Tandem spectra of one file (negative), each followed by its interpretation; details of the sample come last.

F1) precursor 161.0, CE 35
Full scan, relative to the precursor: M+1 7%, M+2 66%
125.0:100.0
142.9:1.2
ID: Ion formula C6H3Cl2O-; adduct and structure open. May be an in-source fragment. Retention 3197 s.

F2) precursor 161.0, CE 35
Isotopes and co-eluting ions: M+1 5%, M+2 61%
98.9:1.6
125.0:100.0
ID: Ion formula C6H3Cl2O-; adduct and structure open. May be an in-source fragment. Retention 3203 s.

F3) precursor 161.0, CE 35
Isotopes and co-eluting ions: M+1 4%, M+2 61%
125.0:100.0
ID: Tentative composition C6H3Cl2O-. This scan alone may not settle the call. Retention 3225 s.

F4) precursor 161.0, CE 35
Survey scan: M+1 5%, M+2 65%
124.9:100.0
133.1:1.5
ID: Ion formula C6H3Cl2O-; adduct and structure open. May be an in-source fragment. Retention 3205 s.

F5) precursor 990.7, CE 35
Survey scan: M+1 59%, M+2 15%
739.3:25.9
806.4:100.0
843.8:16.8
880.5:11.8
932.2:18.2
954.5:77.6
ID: Tentative composition C56H97NO11P-. This scan alone may not settle the call. Retention 3229 s.

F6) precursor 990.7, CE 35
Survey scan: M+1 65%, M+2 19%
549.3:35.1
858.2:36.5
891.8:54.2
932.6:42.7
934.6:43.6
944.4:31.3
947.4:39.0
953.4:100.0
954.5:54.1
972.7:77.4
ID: Tentative composition C56H97NO11P-. This scan alone may not settle the call. Retention 3228 s.

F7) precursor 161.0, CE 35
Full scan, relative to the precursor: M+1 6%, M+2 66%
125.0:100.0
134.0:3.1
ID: Tentative composition C6H3Cl2O-. May be an in-source fragment. Retention 3214 s.

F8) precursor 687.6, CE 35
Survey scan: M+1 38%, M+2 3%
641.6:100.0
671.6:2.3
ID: Reads as inorganic or metal-containing ion. This scan alone may not settle the call. Estimated probability 0.78. Retention 3221 s.

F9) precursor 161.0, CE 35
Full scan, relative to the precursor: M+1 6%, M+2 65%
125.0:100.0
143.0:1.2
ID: Tentative composition C6H3Cl2O-. May be an in-source fragment. Retention 3190 s.

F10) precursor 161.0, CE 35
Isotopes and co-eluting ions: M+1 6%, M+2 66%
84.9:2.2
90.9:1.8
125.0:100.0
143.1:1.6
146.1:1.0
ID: Tentative composition C6H3Cl2O-. May be an in-source fragment. Retention 3199 s.

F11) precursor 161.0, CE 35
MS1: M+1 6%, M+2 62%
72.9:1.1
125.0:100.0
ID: Tentative composition C6H3Cl2O-. May be an in-source fragment. Retention 3178 s.

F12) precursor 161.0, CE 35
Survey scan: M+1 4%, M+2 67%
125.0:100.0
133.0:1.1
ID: Tentative composition C6H3Cl2O-. This scan alone may not settle the call. Retention 3221 s.

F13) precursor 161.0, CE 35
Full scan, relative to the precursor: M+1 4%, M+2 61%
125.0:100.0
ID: Tentative composition C6H3Cl2O-. May be an in-source fragment. Retention 3210 s.

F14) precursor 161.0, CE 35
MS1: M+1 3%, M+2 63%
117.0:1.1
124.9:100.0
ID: Tentative composition C6H3Cl2O-. May be an in-source fragment. Retention 3208 s.

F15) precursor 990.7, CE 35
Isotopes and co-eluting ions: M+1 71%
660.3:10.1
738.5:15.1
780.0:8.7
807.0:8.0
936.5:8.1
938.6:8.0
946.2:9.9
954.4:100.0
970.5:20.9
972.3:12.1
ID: Tentative composition C56H97NO11P-. This scan alone may not settle the call. Retention 3226 s.

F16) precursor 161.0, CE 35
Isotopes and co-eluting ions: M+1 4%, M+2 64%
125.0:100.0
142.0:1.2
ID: Tentative composition C6H3Cl2O-. May be an in-source fragment. Retention 3188 s.

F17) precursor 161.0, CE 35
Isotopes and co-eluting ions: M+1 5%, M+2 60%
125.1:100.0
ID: Ion formula C6H3Cl2O-; adduct and structure open. May be an in-source fragment. Retention 3201 s.

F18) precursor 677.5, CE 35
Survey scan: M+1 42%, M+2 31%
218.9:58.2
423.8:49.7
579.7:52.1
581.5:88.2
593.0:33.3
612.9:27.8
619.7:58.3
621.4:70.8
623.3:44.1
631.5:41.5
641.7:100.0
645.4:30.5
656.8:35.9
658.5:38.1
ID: Reads as inorganic or metal-containing ion. Estimated probability 0.65. Retention 3227 s.

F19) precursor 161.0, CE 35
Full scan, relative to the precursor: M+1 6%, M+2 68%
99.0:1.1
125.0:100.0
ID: Tentative composition C6H3Cl2O-. May be an in-source fragment. Retention 3181 s.

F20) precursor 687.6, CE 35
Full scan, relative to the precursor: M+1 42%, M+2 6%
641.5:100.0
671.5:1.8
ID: Reads as inorganic or metal-containing ion. This scan alone may not settle the call. Estimated probability 0.78. Retention 3184 s.

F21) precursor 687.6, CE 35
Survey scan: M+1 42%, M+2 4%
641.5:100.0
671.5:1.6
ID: Reads as inorganic or metal-containing ion. This scan alone may not settle the call. Estimated probability 0.78. Retention 3170 s.

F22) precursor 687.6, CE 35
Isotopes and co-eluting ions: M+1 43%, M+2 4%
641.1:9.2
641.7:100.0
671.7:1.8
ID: Reads as inorganic or metal-containing ion. Estimated probability 0.80. Retention 3204 s.

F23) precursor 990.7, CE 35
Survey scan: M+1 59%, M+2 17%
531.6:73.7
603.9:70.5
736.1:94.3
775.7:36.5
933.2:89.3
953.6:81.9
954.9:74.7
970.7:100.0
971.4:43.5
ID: Tentative composition C56H97NO11P-. Retention 3186 s.

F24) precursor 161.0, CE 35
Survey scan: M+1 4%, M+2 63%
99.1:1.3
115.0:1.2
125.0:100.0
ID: Tentative composition C6H3Cl2O-. This scan alone may not settle the call. Retention 3226 s.

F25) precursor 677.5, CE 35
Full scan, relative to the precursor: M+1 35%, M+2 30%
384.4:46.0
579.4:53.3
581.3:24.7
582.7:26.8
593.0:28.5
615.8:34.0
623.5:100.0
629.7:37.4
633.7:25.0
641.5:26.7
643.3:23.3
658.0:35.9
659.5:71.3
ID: Reads as inorganic or metal-containing ion. Estimated probability 0.65. Retention 3230 s.

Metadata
Listed for the study as a whole: Jatropha curcas, blank sample
Acquired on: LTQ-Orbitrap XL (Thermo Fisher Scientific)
Run details: organism: Jatropha curcas; tissue: fruit; dev stage: stage 1 (female flower-buds); isolate: KDRI2022_SE15_JC0001
Data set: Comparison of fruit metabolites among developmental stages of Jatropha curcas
